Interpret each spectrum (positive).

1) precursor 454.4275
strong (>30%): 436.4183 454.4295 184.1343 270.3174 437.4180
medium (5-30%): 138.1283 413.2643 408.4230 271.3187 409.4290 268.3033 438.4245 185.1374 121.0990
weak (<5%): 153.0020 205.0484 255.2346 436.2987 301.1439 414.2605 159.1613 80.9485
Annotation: [M+H]+ of C28H55NO3; a weak lead is 10-(octadecylamino)-10-oxodecanoic acid, CCCCCCCCCCCCCCCCCCNC(=O)CCCCCCCCC(=O)O or something close to it. Class: Fatty Acyls. Eluted at 495 s.
Ranked candidates for C28H55NO3 [M+H]+: 10-(octadecylamino)-10-oxodecanoic acid, CCCCCCCCCCCCCCCCCCNC(=O)CCCCCCCCC(=O)O: 0.65; not listed: 0.35
Assigned peaks: 454.4295: precursor; 436.4183: C28H54NO2+ (H2O lost); 408.4230: C27H54NO+ (CH2O2 lost); 270.3174: C18H40N+ (C10H16O3 lost); 184.1343: C10H18NO2+; 138.1283: C9H16N+

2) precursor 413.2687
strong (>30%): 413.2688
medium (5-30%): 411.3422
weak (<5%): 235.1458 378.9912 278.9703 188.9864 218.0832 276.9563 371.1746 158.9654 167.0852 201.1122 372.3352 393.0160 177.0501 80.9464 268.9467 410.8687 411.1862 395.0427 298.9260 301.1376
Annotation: Tentative composition C24H38NaO4+. This scan alone may not settle the call. Eluted at 491 s.

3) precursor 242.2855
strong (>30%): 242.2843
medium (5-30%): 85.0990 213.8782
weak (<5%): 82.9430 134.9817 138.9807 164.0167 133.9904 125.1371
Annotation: Tentative composition C16H36N+. Eluted at 497 s.

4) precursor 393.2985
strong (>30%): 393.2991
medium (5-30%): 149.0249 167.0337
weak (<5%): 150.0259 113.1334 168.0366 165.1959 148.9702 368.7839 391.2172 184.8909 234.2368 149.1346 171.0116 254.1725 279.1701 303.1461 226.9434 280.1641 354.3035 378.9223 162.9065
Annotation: Tentative composition C24H41O4+. This scan alone may not settle the call. Eluted at 492 s.

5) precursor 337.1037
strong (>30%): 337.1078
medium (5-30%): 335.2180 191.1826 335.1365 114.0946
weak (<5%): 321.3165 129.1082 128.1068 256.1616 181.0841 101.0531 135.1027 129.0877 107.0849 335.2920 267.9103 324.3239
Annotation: Tentative composition C18H18NaO5+. This scan alone may not settle the call. Eluted at 515 s.

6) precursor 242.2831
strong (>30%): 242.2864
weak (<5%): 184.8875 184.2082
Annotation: Ion formula C16H36N+; adduct and structure open. This scan alone may not settle the call. Eluted at 498 s.

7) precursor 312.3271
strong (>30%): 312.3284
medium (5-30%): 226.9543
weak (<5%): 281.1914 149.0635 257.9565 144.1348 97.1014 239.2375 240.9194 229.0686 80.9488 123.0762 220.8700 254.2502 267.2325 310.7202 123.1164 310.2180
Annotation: Tentative composition C20H42NO+. This scan alone may not settle the call. Eluted at 495 s.

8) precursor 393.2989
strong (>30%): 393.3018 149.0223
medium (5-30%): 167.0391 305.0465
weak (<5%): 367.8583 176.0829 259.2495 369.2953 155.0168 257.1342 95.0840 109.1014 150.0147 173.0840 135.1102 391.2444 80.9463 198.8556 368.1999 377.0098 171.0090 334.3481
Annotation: Tentative composition C24H41O4+. This scan alone may not settle the call. Eluted at 492 s.
Assigned peaks: 393.3018: precursor; 149.0223: C8H5O3+; 109.1014: C8H13+

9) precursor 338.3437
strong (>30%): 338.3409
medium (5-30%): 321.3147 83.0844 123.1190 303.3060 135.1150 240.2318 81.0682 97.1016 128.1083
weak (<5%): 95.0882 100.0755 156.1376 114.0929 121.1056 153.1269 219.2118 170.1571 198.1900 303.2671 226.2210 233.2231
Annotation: Likely the lipid FA 22:1 amide (C22H43NO, [M+H]+). Eluted at 494 s.

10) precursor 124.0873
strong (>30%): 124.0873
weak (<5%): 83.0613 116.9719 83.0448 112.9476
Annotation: Tentative composition C6H10N3+. Eluted at 507 s.

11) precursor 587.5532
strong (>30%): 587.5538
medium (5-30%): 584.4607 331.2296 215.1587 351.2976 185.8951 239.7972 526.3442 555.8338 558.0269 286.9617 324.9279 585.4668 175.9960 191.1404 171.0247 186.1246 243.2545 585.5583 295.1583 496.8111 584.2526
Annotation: Tentative composition C36H72N2NaO2+. Another ion of the same compound would help confirm this. Some main peaks are unassigned, so the spectrum may be mixed. Eluted at 525 s.

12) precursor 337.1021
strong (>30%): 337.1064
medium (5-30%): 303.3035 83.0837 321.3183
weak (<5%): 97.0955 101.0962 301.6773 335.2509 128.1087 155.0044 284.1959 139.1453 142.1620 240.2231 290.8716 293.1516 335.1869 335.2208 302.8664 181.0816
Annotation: Tentative composition C18H18NaO5+. This scan alone may not settle the call. Eluted at 514 s.

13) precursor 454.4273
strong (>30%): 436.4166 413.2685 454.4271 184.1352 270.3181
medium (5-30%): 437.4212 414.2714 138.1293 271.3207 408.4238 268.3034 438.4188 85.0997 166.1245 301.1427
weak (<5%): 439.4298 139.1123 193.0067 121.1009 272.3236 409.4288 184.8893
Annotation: Ion formula C28H56NO3+; adduct and structure open. This scan alone may not settle the call. Eluted at 494 s.

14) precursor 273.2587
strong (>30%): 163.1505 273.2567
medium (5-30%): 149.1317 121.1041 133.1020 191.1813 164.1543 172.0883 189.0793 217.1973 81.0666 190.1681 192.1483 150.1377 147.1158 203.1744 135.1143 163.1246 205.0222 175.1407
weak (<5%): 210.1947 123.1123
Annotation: Ion formula C20H33+; adduct and structure open. Eluted at 489 s.

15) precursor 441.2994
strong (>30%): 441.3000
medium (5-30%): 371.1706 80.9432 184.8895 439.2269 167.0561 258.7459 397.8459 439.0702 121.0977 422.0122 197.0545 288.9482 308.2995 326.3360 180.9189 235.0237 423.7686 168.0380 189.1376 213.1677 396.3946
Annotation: Ion formula C26H42NaO4+; adduct and structure open. Another ion of the same compound would help confirm this. Eluted at 509 s.

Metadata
Acquired on: impact
Method: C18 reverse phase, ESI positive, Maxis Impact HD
Run type: blank
Title: Malawi Legume Study
